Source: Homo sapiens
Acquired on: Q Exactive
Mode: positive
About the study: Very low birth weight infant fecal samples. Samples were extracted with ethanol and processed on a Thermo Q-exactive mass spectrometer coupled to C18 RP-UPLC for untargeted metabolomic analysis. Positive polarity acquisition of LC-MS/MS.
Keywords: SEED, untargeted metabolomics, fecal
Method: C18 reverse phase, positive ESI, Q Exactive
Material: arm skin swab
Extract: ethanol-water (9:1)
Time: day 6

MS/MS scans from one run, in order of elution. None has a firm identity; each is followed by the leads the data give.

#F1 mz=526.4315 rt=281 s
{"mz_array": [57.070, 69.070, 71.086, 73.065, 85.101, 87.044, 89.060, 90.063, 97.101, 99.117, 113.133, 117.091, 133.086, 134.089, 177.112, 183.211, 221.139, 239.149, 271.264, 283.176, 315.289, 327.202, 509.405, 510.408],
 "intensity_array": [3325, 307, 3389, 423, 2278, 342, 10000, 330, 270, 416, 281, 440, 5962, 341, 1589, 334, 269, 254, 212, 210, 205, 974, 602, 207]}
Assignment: Tentatively CCCCCCCCCCCCCOCCOCCOCCOCCOCCOCCOCCO or a related isomer (C27H56O8, [M+NH4]+). Class: Organooxygen compounds.
Structure candidates for C27H56O8 [M+NH4]+, most likely first: CCCCCCCCCCCCCOCCOCCOCCOCCOCCOCCOCCO 69% | CC(C)CCCCCCCCCCOCCOCCOCCOCCOCCOCCOCCO 4% | none of these 27%
Fragment ions: 57.070 C4H9+ | 71.086 C5H11+ | 73.065 C4H9O+ | 85.101 C6H13+ | 99.117 C7H15+ | 117.091 C6H13O2+ | 327.202 C14H31O8+ | 509.405 C27H57O8+ (NH3 lost)

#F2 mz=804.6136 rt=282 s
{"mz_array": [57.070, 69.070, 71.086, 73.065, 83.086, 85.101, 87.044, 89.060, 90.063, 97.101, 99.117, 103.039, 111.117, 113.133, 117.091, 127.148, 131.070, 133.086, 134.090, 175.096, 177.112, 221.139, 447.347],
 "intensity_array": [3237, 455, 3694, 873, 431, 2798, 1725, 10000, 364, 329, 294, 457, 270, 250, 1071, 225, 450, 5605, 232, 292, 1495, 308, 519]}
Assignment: Fragments with one fitting formula: 89.060 C4H9O2+, 87.044 C4H7O2+, 85.101 C6H13+, 73.065 C4H9O+, 71.086 C5H11+, 57.070 C4H9+. Commonly read as 89.060 (polyethylene glycol unit), though other structures fit.

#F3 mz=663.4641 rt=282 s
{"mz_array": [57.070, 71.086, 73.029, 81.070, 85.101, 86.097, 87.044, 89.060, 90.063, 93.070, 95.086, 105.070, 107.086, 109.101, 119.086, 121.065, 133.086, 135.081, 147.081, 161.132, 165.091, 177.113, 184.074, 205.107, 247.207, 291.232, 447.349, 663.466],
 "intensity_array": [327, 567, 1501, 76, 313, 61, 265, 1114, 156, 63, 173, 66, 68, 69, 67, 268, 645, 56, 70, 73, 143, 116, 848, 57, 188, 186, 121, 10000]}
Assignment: Fragments with one fitting formula: 121.065 C8H9O+, 95.086 C7H11+, 89.060 C4H9O2+, 87.044 C4H7O2+, 85.101 C6H13+, 81.070 C6H9+, 73.029 C3H5O2+, 71.086 C5H11+, 57.070 C4H9+. Commonly read as 89.060 (polyethylene glycol unit), though other structures fit.

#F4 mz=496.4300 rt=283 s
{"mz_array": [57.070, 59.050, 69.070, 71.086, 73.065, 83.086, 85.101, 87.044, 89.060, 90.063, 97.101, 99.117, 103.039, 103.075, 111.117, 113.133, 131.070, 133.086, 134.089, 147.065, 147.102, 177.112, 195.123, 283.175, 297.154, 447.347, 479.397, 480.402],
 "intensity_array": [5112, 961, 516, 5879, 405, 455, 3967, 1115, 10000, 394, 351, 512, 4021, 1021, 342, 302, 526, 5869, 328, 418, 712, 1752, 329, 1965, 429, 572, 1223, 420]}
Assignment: Fragments with one fitting formula: 103.039 C4H7O3+, 99.117 C7H15+, 89.060 C4H9O2+, 87.044 C4H7O2+, 85.101 C6H13+, 71.086 C5H11+, 69.070 C5H9+, 59.050 C3H7O+, 57.070 C4H9+. Commonly read as 89.060 (polyethylene glycol unit), though other structures fit.

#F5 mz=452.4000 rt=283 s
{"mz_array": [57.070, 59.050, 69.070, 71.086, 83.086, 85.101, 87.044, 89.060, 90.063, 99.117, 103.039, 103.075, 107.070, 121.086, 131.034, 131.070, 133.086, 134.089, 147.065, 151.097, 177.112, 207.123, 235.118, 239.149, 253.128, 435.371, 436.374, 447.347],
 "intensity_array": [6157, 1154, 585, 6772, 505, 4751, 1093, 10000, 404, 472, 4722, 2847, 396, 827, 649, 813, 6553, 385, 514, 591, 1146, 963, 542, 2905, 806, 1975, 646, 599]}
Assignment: Fragments with one fitting formula: 121.086 C5H13O3+, 103.039 C4H7O3+, 89.060 C4H9O2+, 87.044 C4H7O2+, 85.101 C6H13+, 83.086 C6H11+, 71.086 C5H11+, 69.070 C5H9+, 59.050 C3H7O+, 57.070 C4H9+. Commonly read as 89.060 (polyethylene glycol unit), though other structures fit.

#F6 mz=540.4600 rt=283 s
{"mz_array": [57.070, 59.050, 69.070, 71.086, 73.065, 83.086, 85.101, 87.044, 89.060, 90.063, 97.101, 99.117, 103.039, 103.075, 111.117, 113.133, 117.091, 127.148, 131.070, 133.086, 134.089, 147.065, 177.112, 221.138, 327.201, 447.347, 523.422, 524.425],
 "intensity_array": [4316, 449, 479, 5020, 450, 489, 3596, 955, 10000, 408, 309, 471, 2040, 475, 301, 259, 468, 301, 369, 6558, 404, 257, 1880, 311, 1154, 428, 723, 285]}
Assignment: Fragments with one fitting formula: 103.039 C4H7O3+, 89.060 C4H9O2+, 87.044 C4H7O2+, 85.101 C6H13+, 71.086 C5H11+, 57.070 C4H9+. Commonly read as 89.060 (polyethylene glycol unit), though other structures fit.

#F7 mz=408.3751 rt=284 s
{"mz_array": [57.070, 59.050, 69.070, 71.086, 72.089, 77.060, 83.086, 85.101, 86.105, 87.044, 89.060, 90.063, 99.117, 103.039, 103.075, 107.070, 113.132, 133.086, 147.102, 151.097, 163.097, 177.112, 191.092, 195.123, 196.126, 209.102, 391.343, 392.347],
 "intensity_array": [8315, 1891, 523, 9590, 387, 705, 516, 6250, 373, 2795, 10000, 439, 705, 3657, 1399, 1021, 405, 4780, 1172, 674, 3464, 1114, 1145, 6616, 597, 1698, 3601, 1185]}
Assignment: Fragments with one fitting formula: 107.070 C4H11O3+, 103.039 C4H7O3+, 99.117 C7H15+, 89.060 C4H9O2+, 87.044 C4H7O2+, 85.101 C6H13+, 83.086 C6H11+, 77.060 C3H9O2+, 71.086 C5H11+, 69.070 C5H9+, 59.050 C3H7O+, 57.070 C4H9+. Commonly read as 89.060 (polyethylene glycol unit), though other structures fit.

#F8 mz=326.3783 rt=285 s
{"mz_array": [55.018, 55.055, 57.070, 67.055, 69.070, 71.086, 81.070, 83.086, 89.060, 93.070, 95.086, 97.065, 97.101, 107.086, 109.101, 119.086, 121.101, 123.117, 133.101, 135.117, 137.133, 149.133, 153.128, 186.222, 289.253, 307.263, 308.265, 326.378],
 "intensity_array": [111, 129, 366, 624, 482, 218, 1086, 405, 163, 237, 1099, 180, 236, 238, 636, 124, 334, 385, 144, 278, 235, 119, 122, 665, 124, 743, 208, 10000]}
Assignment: Best ion formula, uncertain: C22H48N+.

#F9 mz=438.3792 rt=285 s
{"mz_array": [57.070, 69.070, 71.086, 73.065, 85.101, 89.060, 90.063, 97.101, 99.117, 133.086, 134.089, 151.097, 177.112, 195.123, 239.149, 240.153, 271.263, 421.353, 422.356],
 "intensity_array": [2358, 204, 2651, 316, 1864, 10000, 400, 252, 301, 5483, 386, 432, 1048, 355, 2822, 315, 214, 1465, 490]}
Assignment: Ion C23H52NO6+, likely [M+NH4]+ of C23H48O6; structure open. Class: Organooxygen compounds.
Structure candidates for C23H48O6 [M+NH4]+, most likely first: 2-[2-[2-[2-(2-tridecoxyethoxy)ethoxy]ethoxy]ethoxy]ethanol, CCCCCCCCCCCCCOCCOCCOCCOCCOCCO 30% | CCCCCCCCCCCC(C)OCCOCCOCCOCCOCCO (in silico) 7% | none of these 63%
Fragment ions: 57.070 C4H9+ | 71.086 C5H11+ | 85.101 C6H13+ | 151.097 C6H15O4+ | 239.149 C10H23O6+ | 421.353 C23H49O6+ (NH3 lost)

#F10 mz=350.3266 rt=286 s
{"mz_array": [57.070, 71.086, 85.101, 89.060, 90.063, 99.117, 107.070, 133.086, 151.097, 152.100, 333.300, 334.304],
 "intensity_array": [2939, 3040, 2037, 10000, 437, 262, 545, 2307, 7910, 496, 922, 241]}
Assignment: Tentatively 2-[2-(2-tridecoxyethoxy)ethoxy]ethanol, CCCCCCCCCCCCCOCCOCCOCCO or a related isomer (C19H40O4, [M+NH4]+). Class: Organooxygen compounds.
Structure candidates for C19H40O4 [M+NH4]+, most likely first: 2-[2-(2-tridecoxyethoxy)ethoxy]ethanol, CCCCCCCCCCCCCOCCOCCOCCO 59% | 2-[2-[2-(11-methyldodecoxy)ethoxy]ethoxy]ethanol, CC(C)CCCCCCCCCCOCCOCCOCCO 7% | none of these 34%
Fragment ions: 57.070 C4H9+ | 71.086 C5H11+ | 85.101 C6H13+ | 107.070 C4H11O3+ | 151.097 C6H15O4+ | 333.300 C19H41O4+ (NH3 lost)

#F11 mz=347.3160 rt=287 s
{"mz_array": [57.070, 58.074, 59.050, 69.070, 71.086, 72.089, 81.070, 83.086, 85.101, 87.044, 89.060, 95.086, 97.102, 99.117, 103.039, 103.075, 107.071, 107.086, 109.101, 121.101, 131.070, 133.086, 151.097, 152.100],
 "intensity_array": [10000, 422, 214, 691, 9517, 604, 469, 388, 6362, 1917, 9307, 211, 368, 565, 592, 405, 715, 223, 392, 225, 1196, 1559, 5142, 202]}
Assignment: Tentatively 2-[2-(2-tetradecoxyethoxy)ethoxy]ethanol, CCCCCCCCCCCCCCOCCOCCOCCO or a related isomer (C20H42O4, [M+H]+). Class: Organooxygen compounds.
Structure candidates for C20H42O4 [M+H]+, most likely first: 2-[2-(2-tetradecoxyethoxy)ethoxy]ethanol, CCCCCCCCCCCCCCOCCOCCOCCO 69% | none of these 31%
Fragment ions: 57.070 C4H9+ | 69.070 C5H9+ | 71.086 C5H11+ | 81.070 C6H9+ | 85.101 C6H13+ | 87.044 C4H7O2+ | 99.117 C7H15+ | 103.039 C4H7O3+ | 103.075 C5H11O2+ | 107.071 C4H11O3+ | 131.070 C6H11O3+ | 151.097 C6H15O4+

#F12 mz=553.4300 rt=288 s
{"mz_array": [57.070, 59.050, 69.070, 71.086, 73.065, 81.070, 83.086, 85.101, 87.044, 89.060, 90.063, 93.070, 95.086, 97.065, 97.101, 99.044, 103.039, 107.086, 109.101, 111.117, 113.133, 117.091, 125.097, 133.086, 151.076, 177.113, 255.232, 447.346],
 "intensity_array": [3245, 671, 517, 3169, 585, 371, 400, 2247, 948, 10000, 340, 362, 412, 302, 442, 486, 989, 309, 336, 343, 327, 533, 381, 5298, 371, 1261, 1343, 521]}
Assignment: Ion C29H61O9+, likely [M+H]+ of C29H60O9; structure open.
Structure candidates for C29H60O9 [M+H]+, most likely first: CCCCCCCCCCCCCOCCOCCOCCOCCOCCOCCOCCOCCO 8% | CCCCCCCCCCCCOCC(C)OCCOCCOCCOCCOCCOCCOCCO 6% | none of these 86%
Fragment ions: 57.070 C4H9+ | 59.050 C3H7O+ | 69.070 C5H9+ | 71.086 C5H11+ | 73.065 C4H9O+ | 85.101 C6H13+ | 87.044 C4H7O2+ | 89.060 C4H9O2+ | 95.086 C7H11+ | 97.101 C7H13+ | 99.044 C5H7O2+ | 103.039 C4H7O3+ | 117.091 C6H13O2+ | 133.086 C6H13O3+ | 177.113 C8H17O4+ | 255.232 C16H31O2+

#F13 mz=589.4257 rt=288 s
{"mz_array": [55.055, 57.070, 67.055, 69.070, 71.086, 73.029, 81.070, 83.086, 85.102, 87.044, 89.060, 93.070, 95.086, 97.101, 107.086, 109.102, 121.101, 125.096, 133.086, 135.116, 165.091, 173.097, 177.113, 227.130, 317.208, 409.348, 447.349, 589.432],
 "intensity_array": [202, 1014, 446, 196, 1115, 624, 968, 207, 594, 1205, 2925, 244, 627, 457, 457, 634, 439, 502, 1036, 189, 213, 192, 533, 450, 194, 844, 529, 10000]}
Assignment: Best ion formula, uncertain: C30H62NaO9+. Another ion of the same compound would help confirm this.
Fragment ions: 55.055 C4H7+ | 57.070 C4H9+ | 67.055 C5H7+ | 69.070 C5H9+ | 71.086 C5H11+ | 73.029 C3H5O2+ | 81.070 C6H9+ | 83.086 C6H11+ | 85.102 C6H13+ | 87.044 C4H7O2+ | 89.060 C4H9O2+ | 93.070 C7H9+ | 95.086 C7H11+ | 97.101 C7H13+ | 107.086 C8H11+ | 109.102 C8H13+ | 121.101 C9H13+ | 125.096 C8H13O+ | 133.086 C6H13O3+ | 135.116 C10H15+ | 165.091 C10H13O2+ | 173.097 C12H13O+ | 177.113 C8H17O4+ | 447.349 C28H47O4+ | 589.432 C30H62NaO9+ precursor

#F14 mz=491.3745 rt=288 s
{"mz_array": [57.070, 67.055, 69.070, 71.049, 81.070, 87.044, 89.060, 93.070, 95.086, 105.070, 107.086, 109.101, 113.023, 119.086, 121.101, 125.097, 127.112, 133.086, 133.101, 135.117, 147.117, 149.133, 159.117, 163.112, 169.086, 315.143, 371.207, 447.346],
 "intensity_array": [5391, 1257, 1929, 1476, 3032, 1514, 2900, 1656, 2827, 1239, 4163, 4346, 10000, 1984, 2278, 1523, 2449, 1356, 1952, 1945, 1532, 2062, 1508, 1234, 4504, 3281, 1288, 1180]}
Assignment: Ion C30H51O5+, likely [M+H]+ of C30H50O5; structure open.
Structure candidates for C30H50O5 [M+H]+, most likely first: C=C(C)C1CCC2(C)C(CCC3C(C4(C)CCC(O)(C(C)(C)O)O4)CCC32C)C1(C)CCC(=O)O 6% | C=C(C)C(O)CCC(C)(O)C1CCC2(C)C1C(O)CC1C(C)(CCC(=O)O)C(C(=C)C)CCC12C 5% | none of these 89%
Fragment ions: 57.070 C4H9+ | 67.055 C5H7+ | 69.070 C5H9+ | 71.049 C4H7O+ | 81.070 C6H9+ | 87.044 C4H7O2+ | 93.070 C7H9+ | 95.086 C7H11+ | 105.070 C8H9+ | 107.086 C8H11+ | 109.101 C8H13+ | 113.023 C5H5O3+ | 119.086 C9H11+ | 121.101 C9H13+ | 125.097 C8H13O+ | 127.112 C8H15O+ | 133.101 C10H13+ | 135.117 C10H15+ | 147.117 C11H15+ | 149.133 C11H17+ | 159.117 C12H15+ | 163.112 C11H15O+ | 169.086 C9H13O3+ | 447.346 C28H47O4+ (C2H4O lost)

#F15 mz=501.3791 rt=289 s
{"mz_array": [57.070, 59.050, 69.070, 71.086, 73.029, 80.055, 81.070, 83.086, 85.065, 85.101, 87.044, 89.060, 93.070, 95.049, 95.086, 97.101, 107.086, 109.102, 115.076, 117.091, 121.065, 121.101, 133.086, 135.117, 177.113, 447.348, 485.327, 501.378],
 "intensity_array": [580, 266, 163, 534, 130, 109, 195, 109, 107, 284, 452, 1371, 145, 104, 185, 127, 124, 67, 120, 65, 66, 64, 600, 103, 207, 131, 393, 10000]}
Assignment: Best ion formula, uncertain: C26H54NaO7+. Another ion of the same compound would help confirm this.
Fragment ions: 57.070 C4H9+ | 59.050 C3H7O+ | 69.070 C5H9+ | 71.086 C5H11+ | 73.029 C3H5O2+ | 81.070 C6H9+ | 83.086 C6H11+ | 85.065 C5H9O+ | 85.101 C6H13+ | 87.044 C4H7O2+ | 93.070 C7H9+ | 95.049 C6H7O+ | 95.086 C7H11+ | 97.101 C7H13+ | 107.086 C8H11+ | 109.102 C8H13+ | 115.076 C6H11O2+ | 117.091 C6H13O2+ | 121.065 C8H9O+ | 121.101 C9H13+ | 135.117 C10H15+ | 501.378 C26H54NaO7+ precursor
